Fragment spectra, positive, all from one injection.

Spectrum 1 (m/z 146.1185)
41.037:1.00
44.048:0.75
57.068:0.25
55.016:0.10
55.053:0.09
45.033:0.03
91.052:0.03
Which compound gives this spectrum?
The ion is C7H16NO2+. A better scan would help confirm this. Retention time: 1.6 min.

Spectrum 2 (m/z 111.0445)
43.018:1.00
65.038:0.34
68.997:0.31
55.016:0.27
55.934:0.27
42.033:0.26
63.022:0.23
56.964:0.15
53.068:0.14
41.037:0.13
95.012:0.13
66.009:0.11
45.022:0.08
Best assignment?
Ion C6H7O2+, likely [M+H]+ of C6H6O2; structure open. Estimated probability 0.88. Retention time: 1.7 min.
Peak formulas, by exact mass: 43.018 C2H3O+ | 63.022 C5H3+ | 65.038 C5H5+ | 66.009 C4H2O+• | 68.997 C3HO2+ | 95.012 C5H3O2+
Chance of each structure for C6H6O2 [M+H]+: 2-Acetylfuran, CC(=O)c1ccco1: 7% | Hydroquinone, Oc1ccc(O)cc1: 5% | not listed: 88%

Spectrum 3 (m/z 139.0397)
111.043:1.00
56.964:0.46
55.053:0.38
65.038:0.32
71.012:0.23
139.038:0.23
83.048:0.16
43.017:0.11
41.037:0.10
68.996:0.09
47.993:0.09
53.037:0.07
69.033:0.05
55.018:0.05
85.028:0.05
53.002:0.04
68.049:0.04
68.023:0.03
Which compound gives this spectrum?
Ion C7H7O3+, likely [M+H]+ of C7H6O3; structure open. Estimated probability 0.72. Retention time: 1.7 min.
Peak formulas, by exact mass: 41.037 C3H5+ | 43.017 C2H3O+ | 53.037 C4H5+ | 55.018 C3H3O+ | 55.053 C4H7+ | 65.038 C5H5+ | 68.996 C3HO2+ | 69.033 C4H5O+ | 71.012 C3H3O2+ | 83.048 C5H7O+ | 85.028 C4H5O2+ | 111.043 C6H7O2+ | 139.038 C7H7O3+ (precursor)
Chance of each structure for C7H6O3 [M+H]+: 6-methyl-4-oxopyran-2-carbaldehyde, Cc1cc(=O)cc(C=O)o1: 15% | 3-methyl-4-oxopyran-2-carbaldehyde, Cc1c(C=O)occc1=O: 11% | 5-methyl-4-oxopyran-2-carbaldehyde, Cc1coc(C=O)cc1=O: 8% | not listed: 66%

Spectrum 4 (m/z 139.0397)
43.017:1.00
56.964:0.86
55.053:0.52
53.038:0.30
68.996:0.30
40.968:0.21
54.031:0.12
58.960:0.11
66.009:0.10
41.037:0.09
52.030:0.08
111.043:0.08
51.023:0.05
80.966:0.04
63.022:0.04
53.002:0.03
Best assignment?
The ion is C7H7O3+. Retention time: 1.7 min.

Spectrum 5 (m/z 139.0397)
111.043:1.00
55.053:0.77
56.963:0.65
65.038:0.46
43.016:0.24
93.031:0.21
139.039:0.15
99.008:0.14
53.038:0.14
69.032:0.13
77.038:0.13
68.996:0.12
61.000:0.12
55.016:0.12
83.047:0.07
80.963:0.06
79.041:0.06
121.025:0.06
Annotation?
Ion C7H7O3+, likely [M+H]+ of C7H6O3; structure open. Estimated probability 0.71. Retention time: 1.7 min.
Peak formulas, by exact mass: 53.038 C4H5+ | 55.053 C4H7+ | 65.038 C5H5+ | 68.996 C3HO2+ | 69.032 C4H5O+ | 77.038 C6H5+ | 111.043 C6H7O2+ | 139.039 C7H7O3+ (precursor)
Chance of each structure for C7H6O3 [M+H]+: 6-methyl-4-oxopyran-2-carbaldehyde, Cc1cc(=O)cc(C=O)o1: 15% | 3-methyl-4-oxopyran-2-carbaldehyde, Cc1c(C=O)occc1=O: 11% | 5-methyl-4-oxopyran-2-carbaldehyde, Cc1coc(C=O)cc1=O: 8% | not listed: 66%

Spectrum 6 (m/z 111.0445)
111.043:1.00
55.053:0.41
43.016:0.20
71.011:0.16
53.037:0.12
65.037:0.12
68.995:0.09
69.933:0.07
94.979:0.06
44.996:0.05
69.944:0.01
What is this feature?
Ion C6H7O2+, likely [M+H]+ of C6H6O2; structure open. A better scan would help confirm this. Estimated probability 0.92. Retention time: 1.7 min.
Peak formulas, by exact mass: 44.996 CHO2+ | 53.037 C4H5+ | 55.053 C4H7+ | 71.011 C3H3O2+ | 111.043 C6H7O2+ (precursor)
Chance of each structure for C6H6O2 [M+H]+: 5-Methylfurfural, Cc1ccc(C=O)o1: 47% | 5-methylpyran-2-one, Cc1ccc(=O)oc1: 8% | not listed: 45%

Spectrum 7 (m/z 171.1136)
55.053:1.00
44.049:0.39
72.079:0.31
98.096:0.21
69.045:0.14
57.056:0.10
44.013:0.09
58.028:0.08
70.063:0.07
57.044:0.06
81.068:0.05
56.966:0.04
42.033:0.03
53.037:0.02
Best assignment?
Tentatively 2-methyl-5-propan-2-yl-2,5-dihydropyrazine-3,6-diol, CC1N=C(O)C(C(C)C)N=C1O (C8H14N2O2, [M+H]+). Estimated probability 0.58. Retention time: 1.8 min.
Peak formulas, by exact mass: 44.013 CH2NO+ | 44.049 C2H6N+ | 55.053 C4H7+ | 57.044 C2H5N2+ | 58.028 C2H4NO+ | 69.045 C3H5N2+ | 72.079 C4H10N+ | 98.096 C6H12N+
Chance of each structure for C8H14N2O2 [M+H]+: 2-methyl-5-propan-2-yl-2,5-dihydropyrazine-3,6-diol, CC1N=C(O)C(C(C)C)N=C1O: 58% | not listed: 42%

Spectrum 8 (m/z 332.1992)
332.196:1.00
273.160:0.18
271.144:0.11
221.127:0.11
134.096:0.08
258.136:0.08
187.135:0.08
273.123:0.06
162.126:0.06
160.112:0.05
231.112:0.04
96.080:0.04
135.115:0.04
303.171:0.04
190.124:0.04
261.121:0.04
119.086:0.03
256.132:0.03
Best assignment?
Tentative composition C18H26N3O3+. Estimated probability 0.63. Retention time: 1.8 min.
Peak formulas, by exact mass: 96.080 C6H10N+ | 119.086 C9H11+ | 134.096 C9H12N+ | 135.115 C10H15+ | 162.126 C11H16N+ | 187.135 C13H17N+• | 221.127 C12H17N2O2+ | 231.112 C13H15N2O2+ | 256.132 C16H18NO2+ | 258.136 C15H18N2O2+• | 261.121 C14H17N2O3+ | 271.144 C16H19N2O2+ | 273.123 C15H17N2O3+ | 273.160 C16H21N2O2+ | 332.196 C18H26N3O3+ (precursor)

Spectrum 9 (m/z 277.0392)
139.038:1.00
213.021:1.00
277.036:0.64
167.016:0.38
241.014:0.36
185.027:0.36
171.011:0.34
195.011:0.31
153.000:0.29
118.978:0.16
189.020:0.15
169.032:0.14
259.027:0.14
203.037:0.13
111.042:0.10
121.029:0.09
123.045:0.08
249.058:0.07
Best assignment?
Tentative composition C10H13O7S+. Estimated probability 0.51. Retention time: 1.8 min.
Peak formulas, by exact mass: 139.038 C7H7O3+ | 153.000 C7H5O2S+ | 167.016 C8H7O2S+ | 169.032 C4H9O7+ | 171.011 C7H7O3S+ | 185.027 C8H9O3S+ | 189.020 C7H9O4S+ | 203.037 C8H11O4S+ | 213.021 C9H9O4S+ | 241.014 C10H9O5S+ | 277.036 C10H13O7S+ (precursor)

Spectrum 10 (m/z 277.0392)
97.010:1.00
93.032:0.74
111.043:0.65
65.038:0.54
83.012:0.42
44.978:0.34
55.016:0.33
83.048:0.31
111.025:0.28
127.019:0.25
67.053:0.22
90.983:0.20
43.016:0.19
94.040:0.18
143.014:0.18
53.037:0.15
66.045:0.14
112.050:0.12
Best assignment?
Ion C10H13O7S+, likely [M+H]+ of C10H12O7S; structure open. A better scan would help confirm this. Estimated probability 0.79. Retention time: 1.8 min.
Peak formulas, by exact mass: 53.037 C4H5+ | 55.016 C3H3O+ | 65.038 C5H5+ | 67.053 C5H7+ | 83.012 C4H3O2+ | 83.048 C5H7O+ | 93.032 C6H5O+ | 94.040 C6H6O+• | 97.010 C5H5S+ | 111.025 C6H7S+ | 111.043 C6H7O2+ | 143.014 C6H7O2S+

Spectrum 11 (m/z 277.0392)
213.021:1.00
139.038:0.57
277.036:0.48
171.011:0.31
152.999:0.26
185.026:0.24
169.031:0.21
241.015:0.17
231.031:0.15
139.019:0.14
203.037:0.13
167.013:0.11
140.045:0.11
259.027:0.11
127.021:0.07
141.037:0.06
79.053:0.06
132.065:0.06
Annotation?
Tentative composition C10H13O7S+. Estimated probability 0.51. Retention time: 1.8 min.
Peak formulas, by exact mass: 79.053 C6H7+ | 127.021 C6H7OS+ | 139.038 C7H7O3+ | 140.045 C7H8O3+• | 141.037 C7H9OS+ | 152.999 C7H5O2S+ | 169.031 C8H9O2S+ | 171.011 C7H7O3S+ | 185.026 C8H9O3S+ | 203.037 C8H11O4S+ | 213.021 C9H9O4S+ | 231.031 C9H11O5S+ | 241.015 C10H9O5S+ | 259.027 C10H11O6S+ | 277.036 C10H13O7S+ (precursor)

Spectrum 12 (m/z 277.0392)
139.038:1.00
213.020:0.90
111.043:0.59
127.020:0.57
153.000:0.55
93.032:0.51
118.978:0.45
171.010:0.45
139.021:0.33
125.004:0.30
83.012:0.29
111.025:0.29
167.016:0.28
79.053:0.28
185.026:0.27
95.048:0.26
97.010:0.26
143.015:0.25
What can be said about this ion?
Ion C10H13O7S+, likely [M+H]+ of C10H12O7S; structure open. Estimated probability 0.84. Retention time: 1.8 min.
Peak formulas, by exact mass: 79.053 C6H7+ | 83.012 C4H3O2+ | 93.032 C6H5O+ | 95.048 C6H7O+ | 97.010 C5H5S+ | 111.025 C6H7S+ | 111.043 C6H7O2+ | 118.978 C3H3O3S+ | 125.004 C6H5OS+ | 127.020 C6H7OS+ | 139.021 C7H7OS+ | 139.038 C7H7O3+ | 143.015 C6H7O2S+ | 153.000 C7H5O2S+ | 167.016 C8H7O2S+ | 171.010 C7H7O3S+ | 185.026 C8H9O3S+ | 213.020 C9H9O4S+

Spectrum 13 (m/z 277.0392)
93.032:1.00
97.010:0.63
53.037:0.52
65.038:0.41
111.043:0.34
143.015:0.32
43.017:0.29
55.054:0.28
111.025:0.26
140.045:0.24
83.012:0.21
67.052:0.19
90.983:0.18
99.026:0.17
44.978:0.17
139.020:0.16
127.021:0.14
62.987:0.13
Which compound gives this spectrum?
Ion C10H13O7S+, likely [M+H]+ of C10H12O7S; structure open. A better scan would help confirm this. Estimated probability 0.79. Retention time: 1.8 min.
Peak formulas, by exact mass: 43.017 C2H3O+ | 44.978 CHS+ | 53.037 C4H5+ | 55.054 C4H7+ | 65.038 C5H5+ | 83.012 C4H3O2+ | 90.983 C2H3O2S+ | 93.032 C6H5O+ | 97.010 C5H5S+ | 99.026 C5H7S+ | 111.025 C6H7S+ | 111.043 C6H7O2+ | 127.021 C6H7OS+ | 139.020 C7H7OS+ | 140.045 C7H8O3+• | 143.015 C6H7O2S+

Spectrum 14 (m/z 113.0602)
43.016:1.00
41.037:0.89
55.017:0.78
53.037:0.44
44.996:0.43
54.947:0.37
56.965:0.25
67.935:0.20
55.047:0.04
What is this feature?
[M+H]+ of C6H8O2, probably 1,3-Cyclohexanedione, O=C1CCCC(=O)C1. Estimated probability 0.79. Retention time: 1.8 min.
Peak formulas, by exact mass: 43.016 C2H3O+ | 44.996 CHO2+ | 53.037 C4H5+ | 55.017 C3H3O+
Chance of each structure for C6H8O2 [M+H]+: 1,3-Cyclohexanedione, O=C1CCCC(=O)C1: 79% | not listed: 21%

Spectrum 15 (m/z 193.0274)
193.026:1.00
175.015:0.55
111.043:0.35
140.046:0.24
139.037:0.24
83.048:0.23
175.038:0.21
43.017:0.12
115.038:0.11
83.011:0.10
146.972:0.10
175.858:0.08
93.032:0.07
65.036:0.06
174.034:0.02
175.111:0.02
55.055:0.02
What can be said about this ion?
Tentative composition C7H10ClO4+. Estimated probability 0.79. Retention time: 1.9 min.
Peak formulas, by exact mass: 43.017 C2H3O+ | 83.048 C5H7O+ | 111.043 C6H7O2+ | 115.038 C5H7O3+ | 139.037 C7H7O3+ | 140.046 C7H8O3+• | 175.015 C7H8ClO3+ | 193.026 C7H10ClO4+ (precursor)
Chance of each structure for C7H9ClO4 [M+H]+: 6-chloro-4,5-dihydroxy-3-methoxycyclohex-2-en-1-one, COC1=CC(=O)C(Cl)C(O)C1O: 16% | 6-chloro-4,5-dihydroxy-2-(hydroxymethyl)cyclohex-2-en-1-one, O=C1C(CO)=CC(O)C(O)C1Cl: 10% | not listed: 74%

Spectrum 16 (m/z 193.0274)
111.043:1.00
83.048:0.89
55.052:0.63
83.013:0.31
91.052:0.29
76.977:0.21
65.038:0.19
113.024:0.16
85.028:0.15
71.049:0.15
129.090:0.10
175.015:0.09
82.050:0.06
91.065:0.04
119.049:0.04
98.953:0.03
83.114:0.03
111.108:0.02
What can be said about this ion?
Tentative composition C7H10ClO4+. A better scan would help confirm this. Estimated probability 0.78. Retention time: 1.9 min.
Peak formulas, by exact mass: 65.038 C5H5+ | 71.049 C4H7O+ | 76.977 C2H2ClO+ | 83.013 C4H3O2+ | 83.048 C5H7O+ | 85.028 C4H5O2+ | 111.043 C6H7O2+ | 113.024 C5H5O3+ | 175.015 C7H8ClO3+
Chance of each structure for C7H9ClO4 [M+H]+: 6-chloro-4,5-dihydroxy-3-methoxycyclohex-2-en-1-one, COC1=CC(=O)C(Cl)C(O)C1O: 12% | 6-chloro-4,5-dihydroxy-2-(hydroxymethyl)cyclohex-2-en-1-one, O=C1C(CO)=CC(O)C(O)C1Cl: 7% | not listed: 81%

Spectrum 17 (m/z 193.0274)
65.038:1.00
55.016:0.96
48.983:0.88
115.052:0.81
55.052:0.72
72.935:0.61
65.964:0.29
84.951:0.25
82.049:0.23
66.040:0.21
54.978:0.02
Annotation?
Tentative composition C7H10ClO4+. A better scan would help confirm this. Some main peaks are unassigned, so the spectrum may be mixed. Retention time: 1.9 min.

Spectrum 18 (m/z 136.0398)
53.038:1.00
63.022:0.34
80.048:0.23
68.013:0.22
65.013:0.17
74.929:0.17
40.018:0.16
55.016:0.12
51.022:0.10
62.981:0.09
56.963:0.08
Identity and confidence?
Ion C7H6NO2+, likely [M+H]+ of C7H5NO2; structure open. Estimated probability 0.85. Retention time: 1.9 min.
Peak formulas, by exact mass: 40.018 C2H2N+ | 51.022 C4H3+ | 53.038 C4H5+ | 63.022 C5H3+ | 68.013 C3H2NO+

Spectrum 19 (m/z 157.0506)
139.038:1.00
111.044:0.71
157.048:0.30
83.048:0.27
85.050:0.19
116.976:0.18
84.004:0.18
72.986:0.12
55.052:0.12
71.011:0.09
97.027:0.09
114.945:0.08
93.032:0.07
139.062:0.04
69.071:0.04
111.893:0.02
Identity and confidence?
Ion C7H9O4+, likely [M+H]+ of C7H8O4; structure open. A better scan would help confirm this. Estimated probability 0.93. Retention time: 1.9 min.
Peak formulas, by exact mass: 83.048 C5H7O+ | 93.032 C6H5O+ | 97.027 C5H5O2+ | 111.044 C6H7O2+ | 139.038 C7H7O3+ | 157.048 C7H9O4+ (precursor)
Chance of each structure for C7H8O4 [M+H]+: 2,5-bis(hydroxymethyl)pyran-4-one, O=c1cc(CO)occ1CO: 7% | 3-hydroxy-2-(hydroxymethyl)-6-methylpyran-4-one, Cc1cc(=O)c(O)c(CO)o1: 4% | 3-hydroxy-6-(hydroxymethyl)-2-methylpyran-4-one, Cc1oc(CO)cc(=O)c1O: 3% | not listed: 86%

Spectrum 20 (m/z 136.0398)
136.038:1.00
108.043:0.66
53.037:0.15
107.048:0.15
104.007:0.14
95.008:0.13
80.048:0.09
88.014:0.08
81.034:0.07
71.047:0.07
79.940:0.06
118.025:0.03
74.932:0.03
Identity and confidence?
The ion is C7H6NO2+. A better scan would help confirm this. Estimated probability 0.98. Retention time: 1.9 min.
Peak formulas, by exact mass: 53.037 C4H5+ | 80.048 C5H6N+ | 81.034 C5H5O+ | 108.043 C6H6NO+ | 136.038 C7H6NO2+ (precursor)
Chance of each structure for C7H5NO2 [M+H]+: 1H-pyrano[3,4-b]pyrrol-7-one, O=c1occc2cc[nH]c12: 10% | 2H-pyrano[3,4-c]pyrrol-4-one, O=c1occc2c[nH]cc12: 8% | pyridine-3,5-dicarbaldehyde, O=Cc1cncc(C=O)c1: 3% | 4H-furo[3,2-b]pyrrole-5-carbaldehyde, O=Cc1cc2occc2[nH]1: 3% | not listed: 76%

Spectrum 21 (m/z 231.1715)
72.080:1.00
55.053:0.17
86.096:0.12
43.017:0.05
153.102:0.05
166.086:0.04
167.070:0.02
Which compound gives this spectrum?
Tentatively Valylleucine, CC(C)CC(NC(=O)C(N)C(C)C)C(=O)O or a related isomer (C11H22N2O3, [M+H]+). Likely class: Carboxylic acids and derivatives. Estimated probability 0.58. Retention time: 1.9 min.
Peak formulas, by exact mass: 43.017 C2H3O+ | 55.053 C4H7+ | 72.080 C4H10N+ | 86.096 C5H12N+ | 153.102 C8H13N2O+
Chance of each structure for C11H22N2O3 [M+H]+: Valylleucine, CC(C)CC(NC(=O)C(N)C(C)C)C(=O)O: 58% | ValylIsoleucine, CCC(C)C(NC(=O)C(N)C(C)C)C(=O)O: 4% | not listed: 38%

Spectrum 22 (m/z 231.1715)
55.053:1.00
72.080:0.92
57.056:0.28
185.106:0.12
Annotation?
Tentatively Valylleucine, CC(C)CC(NC(=O)C(N)C(C)C)C(=O)O or a related isomer (C11H22N2O3, [M+H]+). Likely class: Carboxylic acids and derivatives. Estimated probability 0.59. Retention time: 1.9 min.
Peak formulas, by exact mass: 55.053 C4H7+ | 72.080 C4H10N+
Chance of each structure for C11H22N2O3 [M+H]+: Valylleucine, CC(C)CC(NC(=O)C(N)C(C)C)C(=O)O: 59% | ValylIsoleucine, CCC(C)C(NC(=O)C(N)C(C)C)C(=O)O: 4% | not listed: 37%

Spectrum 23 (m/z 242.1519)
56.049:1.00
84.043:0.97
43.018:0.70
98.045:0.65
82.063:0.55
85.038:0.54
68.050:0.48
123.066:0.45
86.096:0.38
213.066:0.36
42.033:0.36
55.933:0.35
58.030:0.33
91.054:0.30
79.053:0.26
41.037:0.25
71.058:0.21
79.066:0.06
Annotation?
Tentatively CC(C)CC1NC(=O)C(CCC(N)=O)NC1=O or a related isomer (C11H19N3O3, [M+H]+). Likely class: Carboxylic acids and derivatives. A better scan would help confirm this. Estimated probability 0.58. Retention time: 2.0 min.
Peak formulas, by exact mass: 42.033 C2H4N+ | 43.018 C2H3O+ | 56.049 C3H6N+ | 68.050 C4H6N+ | 79.053 C6H7+ | 84.043 C4H6NO+ | 85.038 C3H5N2O+ | 86.096 C5H12N+ | 91.054 C7H7+ | 123.066 C7H9NO+•
Chance of each structure for C11H19N3O3 [M+H]+: CC(C)CC1NC(=O)C(CCC(N)=O)NC1=O: 58% | not listed: 42%

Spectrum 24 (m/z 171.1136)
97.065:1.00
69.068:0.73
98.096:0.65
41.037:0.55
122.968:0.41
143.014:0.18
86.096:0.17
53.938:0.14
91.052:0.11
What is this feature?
Tentatively 5,5-diethyl-1,3-diazinane-4,6-dione, CCC1(CC)C(=O)NCNC1=O (C8H14N2O2, [M+H]+). Estimated probability 0.64. Retention time: 2.0 min.
Peak formulas, by exact mass: 41.037 C3H5+ | 69.068 C5H9+ | 86.096 C5H12N+ | 97.065 C6H9O+ | 98.096 C6H12N+
Chance of each structure for C8H14N2O2 [M+H]+: 5,5-diethyl-1,3-diazinane-4,6-dione, CCC1(CC)C(=O)NCNC1=O: 64% | 3,3-diethylpiperazine-2,5-dione, CCC1(CC)NC(=O)CNC1=O: 9% | not listed: 27%

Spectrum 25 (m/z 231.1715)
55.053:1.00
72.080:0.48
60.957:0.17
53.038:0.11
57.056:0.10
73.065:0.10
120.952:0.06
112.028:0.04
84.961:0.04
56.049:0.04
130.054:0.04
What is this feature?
Tentatively Valylleucine, CC(C)CC(NC(=O)C(N)C(C)C)C(=O)O or a related isomer (C11H22N2O3, [M+H]+). Likely class: Carboxylic acids and derivatives. Estimated probability 0.57. Retention time: 2.0 min.
Peak formulas, by exact mass: 53.038 C4H5+ | 55.053 C4H7+ | 56.049 C3H6N+ | 72.080 C4H10N+ | 73.065 C4H9O+
Chance of each structure for C11H22N2O3 [M+H]+: Valylleucine, CC(C)CC(NC(=O)C(N)C(C)C)C(=O)O: 57% | ValylIsoleucine, CCC(C)C(NC(=O)C(N)C(C)C)C(=O)O: 4% | not listed: 39%

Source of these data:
Organism or sample type: Aspergillus parvulus
Mass spectrometer: 6545 Q-TOF LC/MS
Sample metadata: setting: agar plate screening; strain: IBT 22039; medium: malt extract autolysate agar (Oxoid)
Study: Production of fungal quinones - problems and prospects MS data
